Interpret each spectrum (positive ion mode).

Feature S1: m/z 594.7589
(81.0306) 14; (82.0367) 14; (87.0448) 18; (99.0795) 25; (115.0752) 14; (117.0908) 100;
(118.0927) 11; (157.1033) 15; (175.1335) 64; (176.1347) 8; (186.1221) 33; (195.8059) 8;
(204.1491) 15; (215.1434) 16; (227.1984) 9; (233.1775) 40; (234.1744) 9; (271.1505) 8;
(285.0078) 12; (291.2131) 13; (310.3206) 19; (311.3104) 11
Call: Fragments with one fitting formula: 87.0448 C4H7O2+. Eluted at 544 s.

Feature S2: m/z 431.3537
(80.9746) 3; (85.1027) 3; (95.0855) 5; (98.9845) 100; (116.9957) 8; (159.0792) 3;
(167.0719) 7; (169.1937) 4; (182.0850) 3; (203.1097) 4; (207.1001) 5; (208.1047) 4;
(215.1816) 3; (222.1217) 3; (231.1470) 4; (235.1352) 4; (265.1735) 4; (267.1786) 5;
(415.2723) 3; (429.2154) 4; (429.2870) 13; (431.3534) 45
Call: Ion formula probably C28H47O3+. A better scan would help confirm this. Some main peaks are unassigned, so the spectrum may be mixed. Eluted at 547 s.

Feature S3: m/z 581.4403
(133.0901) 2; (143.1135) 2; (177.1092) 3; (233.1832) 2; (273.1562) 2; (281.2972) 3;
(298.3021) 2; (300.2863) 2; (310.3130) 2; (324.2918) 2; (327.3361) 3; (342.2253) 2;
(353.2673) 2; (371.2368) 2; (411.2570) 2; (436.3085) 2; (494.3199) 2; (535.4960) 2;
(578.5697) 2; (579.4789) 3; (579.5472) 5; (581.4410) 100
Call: Ion formula probably C32H62NaO7+. A better scan would help confirm this. Eluted at 550 s.

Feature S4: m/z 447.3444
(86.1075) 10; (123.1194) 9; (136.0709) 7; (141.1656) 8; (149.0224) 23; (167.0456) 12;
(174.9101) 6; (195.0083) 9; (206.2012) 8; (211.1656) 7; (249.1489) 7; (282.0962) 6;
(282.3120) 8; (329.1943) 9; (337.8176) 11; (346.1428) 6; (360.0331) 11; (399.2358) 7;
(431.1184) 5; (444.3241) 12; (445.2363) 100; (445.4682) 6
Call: Ion formula probably C28H47O4+. A better scan would help confirm this. Some main peaks are unassigned, so the spectrum may be mixed. Eluted at 551 s.

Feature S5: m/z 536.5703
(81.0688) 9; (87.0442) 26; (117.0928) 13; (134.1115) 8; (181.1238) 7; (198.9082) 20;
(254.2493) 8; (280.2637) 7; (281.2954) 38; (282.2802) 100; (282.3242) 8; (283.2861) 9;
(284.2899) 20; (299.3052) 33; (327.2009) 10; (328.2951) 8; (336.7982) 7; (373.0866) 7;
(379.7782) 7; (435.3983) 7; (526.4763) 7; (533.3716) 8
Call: Fragments with one fitting formula: 87.0442 C4H7O2+. Eluted at 559 s.

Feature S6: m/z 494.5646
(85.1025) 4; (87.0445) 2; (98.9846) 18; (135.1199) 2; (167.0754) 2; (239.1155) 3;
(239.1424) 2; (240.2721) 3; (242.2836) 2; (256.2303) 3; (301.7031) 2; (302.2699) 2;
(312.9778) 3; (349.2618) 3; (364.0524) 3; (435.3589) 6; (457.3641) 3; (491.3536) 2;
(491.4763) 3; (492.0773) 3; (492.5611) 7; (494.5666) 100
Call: Ion formula probably C34H72N+. Eluted at 559 s.

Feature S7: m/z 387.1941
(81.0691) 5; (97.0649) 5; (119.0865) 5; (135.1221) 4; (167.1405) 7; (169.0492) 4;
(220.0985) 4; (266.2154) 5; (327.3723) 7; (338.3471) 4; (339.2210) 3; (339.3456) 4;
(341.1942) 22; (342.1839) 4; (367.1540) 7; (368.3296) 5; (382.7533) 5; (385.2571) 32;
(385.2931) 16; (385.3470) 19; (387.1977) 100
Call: Fragments with one fitting formula: 97.0649 C6H9O+, 81.0691 C6H9+. Eluted at 562 s.

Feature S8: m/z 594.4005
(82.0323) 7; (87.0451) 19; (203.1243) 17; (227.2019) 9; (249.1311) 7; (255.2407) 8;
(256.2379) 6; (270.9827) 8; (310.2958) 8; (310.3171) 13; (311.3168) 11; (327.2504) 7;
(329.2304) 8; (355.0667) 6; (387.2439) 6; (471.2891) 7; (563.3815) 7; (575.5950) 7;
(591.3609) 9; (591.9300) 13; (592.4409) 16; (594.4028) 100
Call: Ion formula probably C33H56NO8+. Eluted at 567 s.

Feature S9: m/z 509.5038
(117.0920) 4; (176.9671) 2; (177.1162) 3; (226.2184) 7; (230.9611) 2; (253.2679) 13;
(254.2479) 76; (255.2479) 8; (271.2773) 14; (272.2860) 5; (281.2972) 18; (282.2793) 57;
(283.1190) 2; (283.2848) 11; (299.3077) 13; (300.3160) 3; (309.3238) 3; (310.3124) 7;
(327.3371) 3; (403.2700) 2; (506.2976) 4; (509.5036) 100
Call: Ion formula probably C32H65N2O2+. A better scan would help confirm this. Confidence 0.78. Eluted at 579 s.
Fragment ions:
509.5036 C32H65N2O2+ precursor
282.2793 C18H36NO+
254.2479 C16H32NO+
Candidates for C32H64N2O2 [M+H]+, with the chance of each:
N-[2-(tetradecanoylamino)ethyl]hexadecanamide, CCCCCCCCCCCCCCCC(=O)NCCNC(=O)CCCCCCCCCCCCC: 0.09
N-[4-(tetradecanoylamino)butyl]tetradecanamide, CCCCCCCCCCCCCC(=O)NCCCCNC(=O)CCCCCCCCCCCCC: 0.03
other: 0.88

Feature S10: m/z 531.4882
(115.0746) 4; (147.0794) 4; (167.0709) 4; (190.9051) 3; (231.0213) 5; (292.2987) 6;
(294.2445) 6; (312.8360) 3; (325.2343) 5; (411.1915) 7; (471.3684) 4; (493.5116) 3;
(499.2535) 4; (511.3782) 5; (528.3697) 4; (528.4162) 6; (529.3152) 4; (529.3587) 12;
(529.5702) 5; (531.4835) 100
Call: Ion formula probably C32H64N2NaO2+. This ion alone may not settle the call. Eluted at 579 s.

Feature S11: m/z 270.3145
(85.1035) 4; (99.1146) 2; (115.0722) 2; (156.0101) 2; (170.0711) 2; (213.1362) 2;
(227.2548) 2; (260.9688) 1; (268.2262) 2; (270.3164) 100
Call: Ion formula probably C18H40N+. Eluted at 580 s.

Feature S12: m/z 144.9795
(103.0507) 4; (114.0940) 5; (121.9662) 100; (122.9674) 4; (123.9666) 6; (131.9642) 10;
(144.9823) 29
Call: Reads as inorganic or metal-containing ion. Confidence 0.80. Eluted at 584 s.

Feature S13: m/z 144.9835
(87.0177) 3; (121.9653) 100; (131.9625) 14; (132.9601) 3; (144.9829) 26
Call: Reads as chromium adduct ion (CrC2H7NO3+). Confidence 0.86. Eluted at 590 s.

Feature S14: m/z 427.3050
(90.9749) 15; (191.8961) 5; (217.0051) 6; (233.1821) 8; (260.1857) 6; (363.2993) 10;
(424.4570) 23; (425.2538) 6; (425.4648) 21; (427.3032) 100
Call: Ion formula probably C25H39N4O2+. A better scan would help confirm this. Eluted at 593 s.

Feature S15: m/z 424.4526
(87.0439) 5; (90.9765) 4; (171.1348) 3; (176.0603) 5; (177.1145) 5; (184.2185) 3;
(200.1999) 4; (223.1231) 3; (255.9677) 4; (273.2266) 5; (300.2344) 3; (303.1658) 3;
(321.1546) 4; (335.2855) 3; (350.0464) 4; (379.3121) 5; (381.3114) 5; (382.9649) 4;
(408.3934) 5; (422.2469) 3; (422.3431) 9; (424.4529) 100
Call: Ion formula probably C28H58NO+. A better scan would help confirm this. Eluted at 596 s.

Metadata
Sample origin: Homo sapiens
MS platform: maXis
Study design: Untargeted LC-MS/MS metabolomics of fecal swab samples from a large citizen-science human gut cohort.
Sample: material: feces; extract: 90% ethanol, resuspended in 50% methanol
Data set: AmericanGut3K dataset
